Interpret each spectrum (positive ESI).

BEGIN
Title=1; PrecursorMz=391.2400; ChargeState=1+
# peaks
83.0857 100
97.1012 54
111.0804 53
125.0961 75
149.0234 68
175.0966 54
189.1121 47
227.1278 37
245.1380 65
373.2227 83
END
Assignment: Fragments with one fitting formula: 97.1012 C7H13+, 83.0857 C6H11+. Formula: undetermined. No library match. Observed at 2.8 min.

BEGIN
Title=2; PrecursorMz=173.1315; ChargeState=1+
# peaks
67.0546 21 [C5H7+]
85.0285 23
93.0700 19 [C7H9+]
95.0856 100 [C7H11+]
109.1012 49 [C8H13+]
119.0856 26 [C9H11+]
137.0961 29
150.0142 33
155.1067 56
173.1325 20 [precursor]
END
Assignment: Tentative composition C13H17+. Observed at 2.8 min.

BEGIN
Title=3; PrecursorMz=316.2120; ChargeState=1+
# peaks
105.0335 17 [C7H5O+]
127.1117 28 [C8H15O+]
149.0598 100 [C9H9O2+]
150.0631 15
155.1067 24 [C9H15O2+]
195.1015 20
245.1538 14 [C16H21O2+]
263.1639 20 [C16H23O3+]
281.1744 54 [C16H25O4+]
282.1776 11
END
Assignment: Ion C16H30NO5+, likely [M+NH4]+ of C16H26O5; structure open. Observed at 2.8 min.

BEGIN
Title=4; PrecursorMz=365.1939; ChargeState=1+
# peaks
81.0701 5 [C6H9+]
95.0856 8 [C7H11+]
99.0440 7 [C5H7O2+]
109.1012 5 [C8H13+]
123.0804 6 [C8H11O+]
125.0961 5 [C8H13O+]
141.0910 6 [C8H13O2+]
165.0908 5 [C10H13O2+]
249.1464 5
365.1932 100 [precursor]
END
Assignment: The ion is C20H29O6+. A better scan would help confirm this. Observed at 2.7 min.

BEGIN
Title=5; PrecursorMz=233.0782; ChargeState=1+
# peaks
56.9653 11
57.0341 19 [C3H5O+]
95.0857 20 [C7H11+]
99.0443 17 [C5H7O2+]
123.0806 12 [C8H11O+]
151.0757 11 [C9H11O2+]
173.0960 13
175.1121 11
215.1077 15
233.0786 100 [precursor]
END
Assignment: Tentative composition C11H14NaO4+. Observed at 2.7 min.

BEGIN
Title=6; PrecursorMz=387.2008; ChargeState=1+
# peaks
69.0702 41 [C5H9+]
83.0857 100 [C6H11+]
97.1012 37 [C7H13+]
99.0441 30 [C5H7O2+]
111.0805 56 [C7H11O+]
125.0961 56 [C8H13O+]
143.0703 60 [C7H11O3+]
175.0967 57 [C8H15O4+]
213.1120 38 [C11H17O4+]
387.2042 41 [precursor]
END
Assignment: Ion C19H31O8+, likely [M+H]+ of C19H30O8; structure open. A better scan would help confirm this. Observed at 2.8 min.

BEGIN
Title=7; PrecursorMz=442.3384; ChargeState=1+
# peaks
57.0340 7 [C3H5O+]
59.0496 100 [C3H7O+]
60.0529 3
115.0754 3
117.0910 38 [C6H13O2+]
118.0943 3
125.0961 4
175.1329 13 [C9H19O3+]
233.1747 4 [C12H25O4+]
425.3100 3
END
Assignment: Likely PPG (7), CC(O)COC(C)COC(C)COC(C)COC(C)COC(C)COC(C)CO (C21H44O8, [M+NH4]+). Class: Organooxygen compounds. Observed at 2.9 min.
Ranked candidates for C21H44O8 [M+NH4]+: 0.83 PPG (7), CC(O)COC(C)COC(C)COC(C)COC(C)COC(C)COC(C)CO | 0.03 CC(O)COCC(C)OCC(C)OCC(C)OCC(C)OCC(C)OCC(C)O | 0.14 none of these

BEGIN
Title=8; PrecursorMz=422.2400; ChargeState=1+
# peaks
83.0857 50 [C6H11+]
125.0961 36 [C8H13O+]
143.0703 36 [C7H11O3+]
175.0967 49 [C8H15O4+]
213.1121 100 [C11H17O4+]
217.1071 53 [C10H17O5+]
227.1279 71 [C12H19O4+]
231.1227 74 [C11H19O5+]
245.1381 66 [C12H21O5+]
387.2016 63 [C19H31O8+]
END
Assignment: Tentative composition C19H36NO9+. Observed at 2.8 min.

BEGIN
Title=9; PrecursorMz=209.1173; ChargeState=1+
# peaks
84.9598 100
93.0700 25 [C7H9+]
99.0441 36 [C5H7O2+]
121.1012 23 [C9H13+]
125.9862 22
133.1012 23 [C10H13+]
143.9969 38
149.0599 26 [C9H9O2+]
151.1118 25 [C10H15O+]
153.0911 23 [C9H13O2+]
END
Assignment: The ion is C12H17O3+. Observed at 2.8 min.

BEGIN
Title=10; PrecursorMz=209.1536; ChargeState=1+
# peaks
84.9598 100
93.0699 18 [C7H9+]
99.0805 17 [C6H11O+]
102.9703 17
123.0805 21 [C8H11O+]
125.0962 25 [C8H13O+]
125.9863 22
133.1012 19 [C10H13+]
143.9968 41
151.1119 23 [C10H15O+]
END
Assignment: Ion C13H21O2+, likely [M+H]+ of C13H20O2; structure open. Observed at 2.9 min.
Ranked candidates for C13H20O2 [M+H]+: 0.25 CC(=O)C=CC12OC1(C)CCCC2(C)C | 0.09 hydroxy-beta-ionone, CC(=O)C=CC1=C(C)CC(O)CC1(C)C | 0.66 none of these

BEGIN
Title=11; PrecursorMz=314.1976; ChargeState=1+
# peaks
59.0496 11 [C3H7O+]
95.0855 11 [C7H11+]
105.0335 15 [C7H5O+]
107.0856 16 [C8H11+]
125.0597 12 [C7H9O2+]
125.0961 32 [C8H13O+]
149.0598 100 [C9H9O2+]
209.1173 47 [C12H17O3+]
210.1206 9
295.1897 8
END
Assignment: Tentative composition C16H28NO5+. This ion alone may not settle the call. Observed at 2.8 min.

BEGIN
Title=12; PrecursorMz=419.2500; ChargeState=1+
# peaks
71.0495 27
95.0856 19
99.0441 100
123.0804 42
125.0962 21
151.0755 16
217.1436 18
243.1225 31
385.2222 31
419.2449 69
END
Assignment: Fragments with one fitting formula: 95.0856 C7H11+. Formula: undetermined. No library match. Observed at 2.8 min.

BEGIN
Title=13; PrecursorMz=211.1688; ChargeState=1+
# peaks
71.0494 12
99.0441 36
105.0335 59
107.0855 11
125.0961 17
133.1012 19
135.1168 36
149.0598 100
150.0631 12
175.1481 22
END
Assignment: Ion C13H23O2+, likely [M+H]+ of C13H22O2; structure open. Observed at 2.8 min.

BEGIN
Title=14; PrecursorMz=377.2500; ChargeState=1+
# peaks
55.0548 26 [C4H7+]
79.0545 21 [C6H7+]
81.0701 20 [C6H9+]
83.0857 29 [C6H11+]
97.1013 71 [C7H13+]
107.0856 37 [C8H11+]
125.0962 100 [C8H13O+]
143.1067 31 [C8H15O2+]
217.1436 76 [C11H21O4+]
359.2435 65 [C19H35O6+]
END
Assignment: Tentative composition C19H37O7+. Observed at 2.9 min.

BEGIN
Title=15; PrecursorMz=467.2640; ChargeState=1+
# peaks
125.0961 18 [C8H13O+]
189.1120 13 [C9H17O4+]
227.1278 16 [C12H19O4+]
245.1383 13 [C12H21O5+]
251.1253 100 [C12H20NaO4+]
252.1289 13
265.1412 12 [C13H22NaO4+]
293.1355 15 [C14H22NaO5+]
309.1659 10 [C15H26NaO5+]
467.2655 32 [precursor]
END
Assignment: Tentative composition C23H40NaO8+. The call may need more than this one scan. Observed at 2.9 min.

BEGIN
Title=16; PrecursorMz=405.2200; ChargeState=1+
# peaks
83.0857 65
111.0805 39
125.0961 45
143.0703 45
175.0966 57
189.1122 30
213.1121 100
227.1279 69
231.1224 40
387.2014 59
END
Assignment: Fragments with one fitting formula: 83.0857 C6H11+. Formula: undetermined. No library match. Observed at 2.8 min.

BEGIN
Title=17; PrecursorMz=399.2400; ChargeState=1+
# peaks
71.0495 13 [C4H7O+]
95.0855 9 [C7H11+]
99.0441 35 [C5H7O2+]
123.0805 10 [C8H11O+]
125.0961 13 [C8H13O+]
165.0911 11 [C10H13O2+]
183.1013 20 [C10H15O3+]
347.1858 14 [C20H27O5+]
365.1949 13 [C20H29O6+]
399.2363 100 [precursor]
END
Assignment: Tentative composition C21H35O7+. A better scan would help confirm this. Observed at 2.8 min.

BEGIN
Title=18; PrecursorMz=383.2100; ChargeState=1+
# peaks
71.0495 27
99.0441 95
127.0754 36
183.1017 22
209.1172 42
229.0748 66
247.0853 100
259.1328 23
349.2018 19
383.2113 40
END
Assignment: Formula: undetermined. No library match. Observed at 2.8 min.

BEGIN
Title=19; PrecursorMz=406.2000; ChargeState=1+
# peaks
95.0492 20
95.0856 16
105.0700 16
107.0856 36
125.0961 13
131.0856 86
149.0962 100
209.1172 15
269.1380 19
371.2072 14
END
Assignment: Fragments with one fitting formula: 131.0856 C10H11+, 107.0856 C8H11+, 105.0700 C8H9+, 95.0856 C7H11+. Ranked ion formulas (unconfirmed): C17H32N3O6S+ 0.09. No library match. Observed at 2.9 min.

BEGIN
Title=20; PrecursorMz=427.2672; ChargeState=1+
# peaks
59.0496 5 [C3H7O+]
95.0855 3 [C7H11+]
99.0441 5 [C5H7O2+]
107.0856 3 [C8H11+]
109.0648 4 [C7H9O+]
123.0804 3 [C8H11O+]
125.0962 4 [C8H13O+]
127.0754 5 [C7H11O2+]
183.1017 3 [C10H15O3+]
427.2665 100 [precursor]
END
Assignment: Tentative composition C21H40NaO7+. This ion alone may not settle the call. Observed at 2.8 min.

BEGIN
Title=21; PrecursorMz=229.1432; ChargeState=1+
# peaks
81.0701 26 [C6H9+]
105.0699 17 [C8H9+]
121.1011 15 [C9H13+]
123.1168 20 [C9H15+]
147.1168 88 [C11H15+]
157.1013 15 [C12H13+]
165.1275 44 [C11H17O+]
175.1118 20 [C12H15O+]
195.1380 17
229.1434 100 [precursor]
END
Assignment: Likely the lipid FA 12:2;O2 (C12H20O4, [M+H]+). Observed at 2.8 min.

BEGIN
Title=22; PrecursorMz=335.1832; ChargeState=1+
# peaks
85.0649 4 [C5H9O+]
95.0855 4 [C7H11+]
99.0440 4 [C5H7O2+]
107.0855 5 [C8H11+]
123.0804 5 [C8H11O+]
125.0961 9 [C8H13O+]
143.1067 4 [C8H15O2+]
271.0850 13
289.0955 5
335.1826 100 [precursor]
END
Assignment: Tentative composition C17H28NaO5+. A better scan would help confirm this. Observed at 2.7 min.

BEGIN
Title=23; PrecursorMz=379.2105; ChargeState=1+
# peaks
59.0496 50 [C3H7O+]
81.0701 12 [C6H9+]
93.0700 16 [C7H9+]
95.0856 16 [C7H11+]
99.0441 14 [C5H7O2+]
107.0856 16 [C8H11+]
109.0650 12 [C7H9O+]
123.0805 12 [C8H11O+]
125.0962 19 [C8H13O+]
379.2098 100 [precursor]
END
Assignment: Tentative composition C19H32NaO6+. This ion alone may not settle the call. Observed at 2.7 min.

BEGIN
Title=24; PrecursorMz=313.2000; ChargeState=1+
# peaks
59.0496 73 [C3H7O+]
81.0701 59 [C6H9+]
95.0856 83 [C7H11+]
99.0441 76 [C5H7O2+]
107.0856 62 [C8H11+]
123.0804 63 [C8H11O+]
125.0597 64 [C7H9O2+]
125.0961 79 [C8H13O+]
209.1173 100 [C12H17O3+]
282.1120 57
END
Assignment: Tentative composition C17H29O5+. Observed at 2.9 min.

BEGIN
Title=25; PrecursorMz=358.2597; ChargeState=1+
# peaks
95.0492 21 [C6H7O+]
95.0855 22 [C7H11+]
99.0441 28 [C5H7O2+]
109.0648 21 [C7H9O+]
123.0804 21 [C8H11O+]
125.0960 20 [C8H13O+]
127.1118 19 [C8H15O+]
153.0911 21 [C9H13O2+]
209.1173 100
295.1895 84 [C17H27O4+]
END
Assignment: Tentative composition C19H36NO5+. Observed at 2.7 min.

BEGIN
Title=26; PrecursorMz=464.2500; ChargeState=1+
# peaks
97.1013 22 [C7H13+]
125.0961 49 [C8H13O+]
139.0754 93 [C8H11O2+]
167.0704 85 [C9H11O3+]
189.1121 45 [C9H17O4+]
227.1280 100 [C12H19O4+]
241.1068 23 [C12H17O5+]
245.1384 100 [C12H21O5+]
411.2001 26 [C21H31O8+]
429.2110 46 [C21H33O9+]
END
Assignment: Tentative composition C21H38NO10+. Observed at 2.7 min.

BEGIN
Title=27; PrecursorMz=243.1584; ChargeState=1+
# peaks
71.0494 59 [C4H7O+]
93.0699 31 [C7H9+]
99.0441 100 [C5H7O2+]
107.0855 34 [C8H11+]
109.0648 35 [C7H9O+]
133.1012 81 [C10H13+]
139.1117 49 [C9H15O+]
173.1325 58
191.1430 42
209.1537 44
END
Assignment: Ion C13H23O4+, likely [M+H]+ of C13H22O4; structure open. Observed at 2.7 min.

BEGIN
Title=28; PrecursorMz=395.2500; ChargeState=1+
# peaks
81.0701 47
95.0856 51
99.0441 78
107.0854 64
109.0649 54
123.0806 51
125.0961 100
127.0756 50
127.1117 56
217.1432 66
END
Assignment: Fragments with one fitting formula: 107.0854 C8H11+, 95.0856 C7H11+, 81.0701 C6H9+. Formula: undetermined. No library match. Observed at 2.8 min.

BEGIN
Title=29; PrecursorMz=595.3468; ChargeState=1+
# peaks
89.0597 18 [C4H9O2+]
99.0443 13 [C5H7O2+]
125.0961 21 [C8H13O+]
165.0897 10 [C8H14NaO2+]
379.2097 39
393.2256 19
453.2456 20
479.2610 24 [C24H40NaO8+]
537.3075 14
595.3468 100 [precursor]
END
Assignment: Tentative composition C30H52NaO10+. A better scan would help confirm this. Observed at 2.9 min.

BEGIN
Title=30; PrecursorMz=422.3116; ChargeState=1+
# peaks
67.0546 27 [C5H7+]
81.0701 31 [C6H9+]
93.0699 25 [C7H9+]
109.1012 29 [C8H13+]
123.0416 35
149.1326 27 [C11H17+]
173.1174 28 [C9H17O3+]
227.1277 37 [C12H19O4+]
229.1434 83 [C12H21O4+]
269.1745 100
END
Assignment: Tentative composition C21H44NO7+. This ion alone may not settle the call. Observed at 2.8 min.

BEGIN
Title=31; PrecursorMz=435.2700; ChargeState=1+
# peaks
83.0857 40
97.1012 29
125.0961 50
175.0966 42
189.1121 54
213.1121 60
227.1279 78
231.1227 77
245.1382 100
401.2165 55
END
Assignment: Fragments with one fitting formula: 97.1012 C7H13+, 83.0857 C6H11+. Ranked ion formulas (unconfirmed): C20H39N2O8+ 0.10. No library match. Observed at 2.9 min.

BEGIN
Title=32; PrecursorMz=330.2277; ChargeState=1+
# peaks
95.0855 12 [C7H11+]
125.0597 14 [C7H9O2+]
127.1117 13 [C8H15O+]
144.1383 20
155.1066 11 [C9H15O2+]
209.1173 100
210.1207 14
277.1794 15 [C17H25O3+]
295.1898 57 [C17H27O4+]
296.1936 13
END
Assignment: Ion C17H32NO5+, likely [M+NH4]+ of C17H28O5; structure open. Observed at 2.7 min.

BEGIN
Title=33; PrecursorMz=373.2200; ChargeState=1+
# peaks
55.0547 39 [C4H7+]
83.0857 100 [C6H11+]
97.1012 55 [C7H13+]
107.0856 28 [C8H11+]
111.0805 49 [C7H11O+]
125.0961 77 [C8H13O+]
175.0968 33 [C8H15O4+]
189.1122 27 [C9H17O4+]
245.1378 28 [C12H21O5+]
373.2242 31 [precursor]
END
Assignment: Ion C19H33O7+, likely [M+H]+ of C19H32O7; structure open. Observed at 2.8 min.

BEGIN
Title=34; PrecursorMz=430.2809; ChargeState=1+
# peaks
93.0700 34 [C7H9+]
99.0441 100 [C5H7O2+]
107.0855 35 [C8H11+]
109.0649 58 [C7H9O+]
123.0804 46 [C8H11O+]
125.0962 62 [C8H13O+]
127.0754 53 [C7H11O2+]
165.0912 53 [C10H13O2+]
183.1017 58 [C10H15O3+]
349.2015 44 [C20H29O5+]
END
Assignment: Ion C22H40NO7+, likely [M+NH4]+ of C22H36O7; structure open. A better scan would help confirm this. Observed at 2.7 min.

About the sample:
Sample origin: Homo sapiens
MS platform: Q Exactive
Method: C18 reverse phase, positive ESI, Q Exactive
Time: day 6
Material: arm skin swab
Extract: ethanol-water (9:1)
